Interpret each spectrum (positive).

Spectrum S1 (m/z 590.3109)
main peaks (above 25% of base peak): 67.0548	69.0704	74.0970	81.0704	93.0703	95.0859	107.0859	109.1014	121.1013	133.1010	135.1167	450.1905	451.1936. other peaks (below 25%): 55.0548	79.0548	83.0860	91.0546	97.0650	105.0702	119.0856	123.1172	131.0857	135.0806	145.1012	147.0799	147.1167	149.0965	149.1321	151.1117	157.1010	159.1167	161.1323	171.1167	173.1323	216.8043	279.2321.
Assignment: By mass alone: 173.1323 C13H17+, 171.1167 C13H15+, 161.1323 C12H17+, 157.1010 C12H13+, 151.1117 C10H15O+, 149.1321 C11H17+, 149.0965 C10H13O+, 135.0806 C9H11O+, 119.0856 C9H11+, 109.1014 C8H13+, 107.0859 C8H11+, 105.0702 C8H9+, 97.0650 C6H9O+, 95.0859 C7H11+, 93.0703 C7H9+, 91.0546 C7H7+, 83.0860 C6H11+, 81.0704 C6H9+, 79.0548 C6H7+. Formula: undetermined. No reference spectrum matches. Retention 8.0 min.

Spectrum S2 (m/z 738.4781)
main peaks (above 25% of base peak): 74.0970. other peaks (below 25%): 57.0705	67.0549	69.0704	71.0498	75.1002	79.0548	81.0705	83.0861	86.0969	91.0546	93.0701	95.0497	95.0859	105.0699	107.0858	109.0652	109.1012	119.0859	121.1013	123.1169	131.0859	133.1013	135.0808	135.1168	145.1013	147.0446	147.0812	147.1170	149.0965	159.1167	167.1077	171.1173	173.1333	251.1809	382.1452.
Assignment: Tentative formulas, best first: C40H68NO11+, score 0.63. If C40H68NO11+: main product ions: 109.1012 C8H13+, 107.0858 C8H11+, 95.0859 C7H11+, 93.0701 C7H9+, 81.0705 C6H9+, 74.0970 C4H12N+, 57.0705 C4H9+. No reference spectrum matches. Retention 8.0 min.

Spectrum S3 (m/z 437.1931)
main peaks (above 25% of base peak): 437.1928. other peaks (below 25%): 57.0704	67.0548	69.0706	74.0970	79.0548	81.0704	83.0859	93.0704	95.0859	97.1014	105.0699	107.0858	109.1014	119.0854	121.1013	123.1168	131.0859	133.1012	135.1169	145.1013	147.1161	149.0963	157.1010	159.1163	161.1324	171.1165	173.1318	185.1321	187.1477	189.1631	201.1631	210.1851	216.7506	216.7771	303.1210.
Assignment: Ion formula probably C24H30NaO6+. Confidence 0.59. Retention 8.0 min.
Assigned peaks: 437.1928 C24H30NaO6+ precursor; 303.1210 C15H20NaO5+; 201.1631 C15H21+; 189.1631 C14H21+; 187.1477 C14H19+; 185.1321 C14H17+; 173.1318 C13H17+; 171.1165 C13H15+; 161.1324 C12H17+; 157.1010 C12H13+; 149.0963 C10H13O+; 119.0854 C9H11+; 109.1014 C8H13+; 107.0858 C8H11+; 105.0699 C8H9+; 97.1014 C7H13+; 95.0859 C7H11+; 93.0704 C7H9+; 83.0859 C6H11+; 81.0704 C6H9+; 79.0548 C6H7+; 69.0706 C5H9+; 67.0548 C5H7+; 57.0704 C4H9+

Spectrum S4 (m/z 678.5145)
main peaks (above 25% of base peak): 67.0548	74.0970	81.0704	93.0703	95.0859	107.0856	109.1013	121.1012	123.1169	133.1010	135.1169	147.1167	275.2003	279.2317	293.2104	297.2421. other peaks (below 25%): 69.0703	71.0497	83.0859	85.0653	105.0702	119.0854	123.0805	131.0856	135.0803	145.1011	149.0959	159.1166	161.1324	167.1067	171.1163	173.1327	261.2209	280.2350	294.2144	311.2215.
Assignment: By mass alone: 173.1327 C13H17+, 161.1324 C12H17+, 149.0959 C10H13O+, 135.0803 C9H11O+, 123.0805 C8H11O+, 119.0854 C9H11+, 109.1013 C8H13+, 107.0856 C8H11+, 105.0702 C8H9+, 95.0859 C7H11+, 93.0703 C7H9+, 85.0653 C5H9O+, 83.0859 C6H11+, 81.0704 C6H9+, 74.0970 C4H12N+, 71.0497 C4H7O+, 69.0703 C5H9+. Formula: undetermined. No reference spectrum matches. Retention 8.1 min.

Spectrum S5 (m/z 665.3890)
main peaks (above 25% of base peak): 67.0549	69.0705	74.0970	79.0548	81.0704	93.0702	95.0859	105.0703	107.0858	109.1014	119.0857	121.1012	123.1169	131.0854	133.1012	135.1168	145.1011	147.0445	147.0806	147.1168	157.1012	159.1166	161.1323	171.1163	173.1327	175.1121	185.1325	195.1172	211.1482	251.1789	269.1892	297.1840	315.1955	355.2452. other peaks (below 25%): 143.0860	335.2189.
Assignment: The ion is C36H57O11+. Likely class: Prenol lipids. Confidence 1.00. Retention 8.1 min.
Assigned peaks: 315.1955 C20H27O3+; 251.1789 C19H23+; 211.1482 C16H19+; 195.1172 C15H15+; 185.1325 C14H17+; 175.1121 C12H15O+; 173.1327 C13H17+; 171.1163 C13H15+; 161.1323 C12H17+; 157.1012 C12H13+; 147.0806 C10H11O+; 147.0445 C9H7O2+; 143.0860 C11H11+; 119.0857 C9H11+; 109.1014 C8H13+; 107.0858 C8H11+; 105.0703 C8H9+; 95.0859 C7H11+; 93.0702 C7H9+; 81.0704 C6H9+; 79.0548 C6H7+; 69.0705 C5H9+; 67.0549 C5H7+

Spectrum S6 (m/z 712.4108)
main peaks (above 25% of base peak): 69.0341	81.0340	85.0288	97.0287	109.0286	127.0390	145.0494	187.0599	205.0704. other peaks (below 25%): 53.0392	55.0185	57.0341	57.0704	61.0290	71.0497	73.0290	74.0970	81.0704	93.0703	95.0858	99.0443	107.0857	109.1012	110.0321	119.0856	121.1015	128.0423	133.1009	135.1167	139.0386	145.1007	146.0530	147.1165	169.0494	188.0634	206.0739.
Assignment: Ion C33H62NO15+, likely [M+NH4]+ of C33H58O15; structure open. Confidence 0.79. Retention 8.1 min.
Assigned peaks: 205.0704 C8H13O6+; 187.0599 C8H11O5+; 169.0494 C8H9O4+; 145.0494 C6H9O4+; 127.0390 C6H7O3+; 109.0286 C6H5O2+; 107.0857 C8H11+; 99.0443 C5H7O2+; 97.0287 C5H5O2+; 95.0858 C7H11+; 93.0703 C7H9+; 85.0288 C4H5O2+; 81.0704 C6H9+; 81.0340 C5H5O+; 71.0497 C4H7O+; 69.0341 C4H5O+; 61.0290 C2H5O2+

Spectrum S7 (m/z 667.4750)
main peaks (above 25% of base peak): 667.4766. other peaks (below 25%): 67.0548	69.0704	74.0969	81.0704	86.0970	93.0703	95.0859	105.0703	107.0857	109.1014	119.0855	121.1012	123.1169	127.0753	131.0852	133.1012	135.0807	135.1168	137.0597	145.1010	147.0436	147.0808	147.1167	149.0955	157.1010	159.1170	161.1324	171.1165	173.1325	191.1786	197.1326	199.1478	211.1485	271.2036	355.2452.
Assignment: By mass alone: 173.1325 C13H17+, 171.1165 C13H15+, 161.1324 C12H17+, 157.1010 C12H13+, 137.0597 C8H9O2+, 135.0807 C9H11O+, 127.0753 C7H11O2+, 119.0855 C9H11+, 109.1014 C8H13+, 107.0857 C8H11+, 105.0703 C8H9+, 95.0859 C7H11+, 93.0703 C7H9+, 81.0704 C6H9+, 74.0969 C4H12N+, 69.0704 C5H9+. Formula: undetermined. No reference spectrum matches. Retention 8.0 min.

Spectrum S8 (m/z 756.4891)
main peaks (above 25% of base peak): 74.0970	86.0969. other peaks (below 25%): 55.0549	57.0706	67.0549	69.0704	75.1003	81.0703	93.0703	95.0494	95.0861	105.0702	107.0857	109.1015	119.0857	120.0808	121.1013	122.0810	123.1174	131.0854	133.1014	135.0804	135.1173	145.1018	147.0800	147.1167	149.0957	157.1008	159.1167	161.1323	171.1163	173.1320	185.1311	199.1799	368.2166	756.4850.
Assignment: By mass alone: 120.0808 C8H10N+, 119.0857 C9H11+, 109.1015 C8H13+, 107.0857 C8H11+, 95.0861 C7H11+, 93.0703 C7H9+, 86.0969 C5H12N+, 81.0703 C6H9+. Often a marker: 86.0969 (leucine or isoleucine immonium); isomers are possible. Formula: undetermined. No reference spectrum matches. Retention 8.0 min.

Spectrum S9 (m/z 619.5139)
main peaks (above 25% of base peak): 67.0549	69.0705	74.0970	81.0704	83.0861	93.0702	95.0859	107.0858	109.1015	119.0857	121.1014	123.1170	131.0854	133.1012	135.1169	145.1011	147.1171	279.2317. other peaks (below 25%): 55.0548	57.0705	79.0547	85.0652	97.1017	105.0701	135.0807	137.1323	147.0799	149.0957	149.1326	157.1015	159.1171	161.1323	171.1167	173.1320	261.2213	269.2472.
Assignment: By mass alone: 171.1167 C13H15+, 161.1323 C12H17+, 157.1015 C12H13+, 149.1326 C11H17+, 137.1323 C10H17+, 135.0807 C9H11O+, 119.0857 C9H11+, 109.1015 C8H13+, 107.0858 C8H11+, 105.0701 C8H9+, 97.1017 C7H13+, 95.0859 C7H11+, 93.0702 C7H9+, 85.0652 C5H9O+, 83.0861 C6H11+, 81.0704 C6H9+, 79.0547 C6H7+, 74.0970 C4H12N+. Formula: undetermined. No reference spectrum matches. Retention 8.0 min.

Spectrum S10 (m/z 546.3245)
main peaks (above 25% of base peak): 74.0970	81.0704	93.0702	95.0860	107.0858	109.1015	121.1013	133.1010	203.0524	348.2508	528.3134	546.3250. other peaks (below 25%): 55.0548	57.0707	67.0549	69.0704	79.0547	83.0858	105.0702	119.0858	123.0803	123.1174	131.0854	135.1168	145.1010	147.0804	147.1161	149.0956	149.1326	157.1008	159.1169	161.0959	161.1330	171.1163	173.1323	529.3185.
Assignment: Tentative formulas, best first: C31H48NO5S+, score 0.50; C25H49NNaO10+, score 0.50. If C31H48NO5S+: main product ions: 528.3134 C31H46NO4S+, 203.0524 C12H11OS+, 173.1323 C13H17+, 171.1163 C13H15+, 161.1330 C12H17+, 161.0959 C11H13O+, 157.1008 C12H13+, 149.1326 C11H17+, 149.0956 C10H13O+, 147.0804 C10H11O+, 123.0803 C8H11O+, 119.0858 C9H11+, 109.1015 C8H13+, 107.0858 C8H11+, 105.0702 C8H9+, 95.0860 C7H11+, 93.0702 C7H9+, 83.0858 C6H11+, 81.0704 C6H9+, 79.0547 C6H7+, 74.0970 C4H12N+, 69.0704 C5H9+, 67.0549 C5H7+, 57.0707 C4H9+, 55.0548 C4H7+. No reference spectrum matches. Retention 8.1 min.

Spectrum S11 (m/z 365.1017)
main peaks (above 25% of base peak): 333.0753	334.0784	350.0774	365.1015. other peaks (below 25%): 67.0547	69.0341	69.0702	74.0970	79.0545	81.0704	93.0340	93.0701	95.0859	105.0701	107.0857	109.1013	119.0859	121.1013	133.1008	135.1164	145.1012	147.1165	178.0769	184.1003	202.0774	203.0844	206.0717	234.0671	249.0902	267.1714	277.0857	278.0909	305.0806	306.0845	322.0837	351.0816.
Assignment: Ion C21H17O6+, likely [M+H]+ of C21H16O6; structure open. Confidence 0.90. Retention 8.1 min.
Possible structures for C21H16O6 [M+H]+ (probability): COC(=O)c1ccc2cc3c(c(O)c2c1C)C(=O)c1c(O)cc(O)cc1C3 (in silico): 8%; Resomycin B, COC(=O)C1=C(C)CCc2c1cc1c(c2O)C(=O)c2c(O)cccc2C1=O: 4%; none of these: 88%
Assigned peaks: 365.1015 C21H17O6+ precursor; 333.0753 C20H13O5+; 305.0806 C19H13O4+; 277.0857 C18H13O3+; 119.0859 C9H11+; 105.0701 C8H9+; 93.0701 C7H9+; 93.0340 C6H5O+; 81.0704 C6H9+; 79.0545 C6H7+; 69.0702 C5H9+; 69.0341 C4H5O+; 67.0547 C5H7+

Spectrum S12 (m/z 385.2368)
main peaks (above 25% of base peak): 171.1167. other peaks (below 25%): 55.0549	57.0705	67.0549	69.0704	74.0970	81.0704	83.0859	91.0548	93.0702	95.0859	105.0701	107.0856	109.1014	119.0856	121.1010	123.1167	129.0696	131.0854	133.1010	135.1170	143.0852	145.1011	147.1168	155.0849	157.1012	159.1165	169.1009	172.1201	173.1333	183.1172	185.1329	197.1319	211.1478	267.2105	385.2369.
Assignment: Ion C24H33O4+, likely [M+H]+ of C24H32O4; structure open. Likely class: Prenol lipids. Confidence 0.73. Retention 8.0 min.
Possible structures (probability): Abiesadine i, CC(C)(O)c1ccc2c(c1)CCC1C(C)(COC(=O)CCC(=O)O)CCCC21C as [M+H-H2O]+: 9%; C=C(C)c1ccc2c(c1)CCC1C(C)(COC(=O)CCC(=O)O)CCCC21C as [M+H]+ (in silico): 3%; none of these: 88%
Assigned peaks: 385.2369 C24H33O4+ precursor; 197.1319 C15H17+; 185.1329 C14H17+; 183.1172 C14H15+; 171.1167 C13H15+; 157.1012 C12H13+; 143.0852 C11H11+; 129.0696 C10H9+; 119.0856 C9H11+; 109.1014 C8H13+; 107.0856 C8H11+; 105.0701 C8H9+; 95.0859 C7H11+; 93.0702 C7H9+; 83.0859 C6H11+; 81.0704 C6H9+; 69.0704 C5H9+; 67.0549 C5H7+

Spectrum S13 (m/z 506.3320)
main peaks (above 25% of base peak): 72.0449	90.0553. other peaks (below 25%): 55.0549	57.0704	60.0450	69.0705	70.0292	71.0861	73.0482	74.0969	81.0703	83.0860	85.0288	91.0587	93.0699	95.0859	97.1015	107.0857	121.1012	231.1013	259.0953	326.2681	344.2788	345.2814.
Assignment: Precursor loses C6H10O5 to 344.2788. By mass alone: 90.0553 C3H8NO2+, 72.0449 C3H6NO+. Formula: undetermined. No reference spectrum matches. Retention 8.1 min.

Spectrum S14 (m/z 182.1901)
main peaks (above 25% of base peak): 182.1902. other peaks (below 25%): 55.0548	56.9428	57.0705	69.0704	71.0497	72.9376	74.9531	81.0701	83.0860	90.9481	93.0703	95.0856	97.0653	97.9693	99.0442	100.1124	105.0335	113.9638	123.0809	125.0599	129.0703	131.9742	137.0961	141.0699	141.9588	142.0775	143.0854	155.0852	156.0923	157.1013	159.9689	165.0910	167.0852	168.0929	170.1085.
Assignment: The ion is C12H24N+. Retention 8.0 min.

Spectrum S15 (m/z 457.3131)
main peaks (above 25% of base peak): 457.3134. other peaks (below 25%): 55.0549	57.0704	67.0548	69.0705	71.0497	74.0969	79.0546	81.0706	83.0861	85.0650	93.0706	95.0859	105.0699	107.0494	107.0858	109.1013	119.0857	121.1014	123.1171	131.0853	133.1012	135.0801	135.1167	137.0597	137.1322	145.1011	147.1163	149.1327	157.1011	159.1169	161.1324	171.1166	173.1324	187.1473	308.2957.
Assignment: By mass alone: 173.1324 C13H17+, 171.1166 C13H15+, 161.1324 C12H17+, 157.1011 C12H13+, 149.1327 C11H17+, 137.1322 C10H17+, 135.0801 C9H11O+, 119.0857 C9H11+, 109.1013 C8H13+, 107.0858 C8H11+, 107.0494 C7H7O+, 105.0699 C8H9+, 95.0859 C7H11+, 85.0650 C5H9O+, 83.0861 C6H11+, 79.0546 C6H7+, 74.0969 C4H12N+, 71.0497 C4H7O+. Formula: undetermined. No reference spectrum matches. Retention 8.0 min.

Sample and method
Source given for the study: environmental samples
Mass spectrometer: Q Exactive HF
Preparation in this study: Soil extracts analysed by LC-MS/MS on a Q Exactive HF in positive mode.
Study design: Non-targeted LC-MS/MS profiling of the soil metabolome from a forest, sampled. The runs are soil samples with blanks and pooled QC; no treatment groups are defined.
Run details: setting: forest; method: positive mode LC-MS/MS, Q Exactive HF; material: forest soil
Dataset: Tuebingen Forest Soil Meta-Metabolome
